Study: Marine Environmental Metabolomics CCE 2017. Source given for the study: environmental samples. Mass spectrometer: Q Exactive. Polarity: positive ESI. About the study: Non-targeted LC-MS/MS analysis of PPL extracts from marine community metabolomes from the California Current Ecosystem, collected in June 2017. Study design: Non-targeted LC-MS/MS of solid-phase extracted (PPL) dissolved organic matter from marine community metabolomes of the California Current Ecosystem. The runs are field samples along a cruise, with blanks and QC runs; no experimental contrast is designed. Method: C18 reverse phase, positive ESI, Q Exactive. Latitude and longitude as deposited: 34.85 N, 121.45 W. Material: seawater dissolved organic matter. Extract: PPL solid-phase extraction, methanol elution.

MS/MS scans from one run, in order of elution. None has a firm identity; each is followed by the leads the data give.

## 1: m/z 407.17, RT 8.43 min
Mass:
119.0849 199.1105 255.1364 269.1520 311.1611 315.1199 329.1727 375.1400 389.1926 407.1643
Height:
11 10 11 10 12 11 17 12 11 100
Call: Unknown.

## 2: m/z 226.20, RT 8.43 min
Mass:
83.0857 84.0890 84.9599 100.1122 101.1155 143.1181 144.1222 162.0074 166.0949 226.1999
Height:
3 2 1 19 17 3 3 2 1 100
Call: [M+H]+ of C13H24N2O, probably Dicyclohexylurea, O=C(NC1CCCCC1)NC1CCCCC1. Class: Organic carbonic acids and derivatives. The selected precursor is its M+1 isotope peak. (p = 0.89)

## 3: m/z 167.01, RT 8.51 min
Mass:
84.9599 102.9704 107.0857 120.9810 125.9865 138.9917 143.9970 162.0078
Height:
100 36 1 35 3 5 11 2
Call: Probably not a sample metabolite as such: calcium adduct ion, CaC3H8N2O2Na+. (p = 0.86)

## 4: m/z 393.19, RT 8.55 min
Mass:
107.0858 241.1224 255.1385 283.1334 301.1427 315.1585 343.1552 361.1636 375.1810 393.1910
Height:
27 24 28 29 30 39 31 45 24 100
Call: By mass alone: 107.0858 C8H11+.

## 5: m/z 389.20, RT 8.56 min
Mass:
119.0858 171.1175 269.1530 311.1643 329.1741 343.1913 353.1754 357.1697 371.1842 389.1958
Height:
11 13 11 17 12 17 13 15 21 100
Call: By mass alone: 171.1175 C13H15+, 119.0858 C9H11+.

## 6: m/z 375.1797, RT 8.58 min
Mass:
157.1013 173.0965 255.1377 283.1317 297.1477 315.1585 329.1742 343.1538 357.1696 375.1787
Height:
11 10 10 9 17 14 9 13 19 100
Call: No annotation.

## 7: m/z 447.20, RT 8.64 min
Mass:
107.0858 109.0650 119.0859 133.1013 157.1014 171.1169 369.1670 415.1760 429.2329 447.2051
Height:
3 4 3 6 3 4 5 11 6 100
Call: By mass alone: 171.1169 C13H15+, 133.1013 C10H13+, 109.0650 C7H9O+.

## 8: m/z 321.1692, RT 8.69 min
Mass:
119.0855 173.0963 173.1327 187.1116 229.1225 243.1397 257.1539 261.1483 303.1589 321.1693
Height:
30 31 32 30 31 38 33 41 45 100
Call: By mass alone: 173.1327 C13H17+, 119.0855 C9H11+.

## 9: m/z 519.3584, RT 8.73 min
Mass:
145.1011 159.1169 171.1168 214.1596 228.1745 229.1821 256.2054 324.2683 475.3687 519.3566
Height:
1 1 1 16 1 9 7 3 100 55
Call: Unknown.

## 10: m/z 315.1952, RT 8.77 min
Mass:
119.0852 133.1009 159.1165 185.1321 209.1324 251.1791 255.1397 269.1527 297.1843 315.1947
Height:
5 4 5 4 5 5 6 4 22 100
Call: By mass alone: 133.1009 C10H13+, 119.0852 C9H11+.

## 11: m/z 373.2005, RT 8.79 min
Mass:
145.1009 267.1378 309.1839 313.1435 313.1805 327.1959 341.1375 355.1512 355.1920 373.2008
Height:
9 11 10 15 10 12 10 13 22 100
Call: Unassigned.

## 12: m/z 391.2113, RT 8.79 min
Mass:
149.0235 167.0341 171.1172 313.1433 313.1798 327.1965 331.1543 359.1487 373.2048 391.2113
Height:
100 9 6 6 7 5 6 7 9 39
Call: By mass alone: 171.1172 C13H15+.

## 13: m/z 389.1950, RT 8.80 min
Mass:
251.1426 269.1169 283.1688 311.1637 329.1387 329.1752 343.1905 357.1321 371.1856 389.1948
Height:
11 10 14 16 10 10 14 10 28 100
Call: No confident match or formula.

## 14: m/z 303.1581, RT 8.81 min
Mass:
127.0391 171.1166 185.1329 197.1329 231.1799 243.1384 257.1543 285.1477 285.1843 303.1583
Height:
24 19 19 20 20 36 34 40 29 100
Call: By mass alone: 171.1166 C13H15+, 127.0391 C6H7O3+.

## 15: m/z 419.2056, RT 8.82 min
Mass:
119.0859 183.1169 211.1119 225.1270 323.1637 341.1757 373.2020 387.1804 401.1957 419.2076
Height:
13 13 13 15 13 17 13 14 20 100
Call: By mass alone: 119.0859 C9H11+.
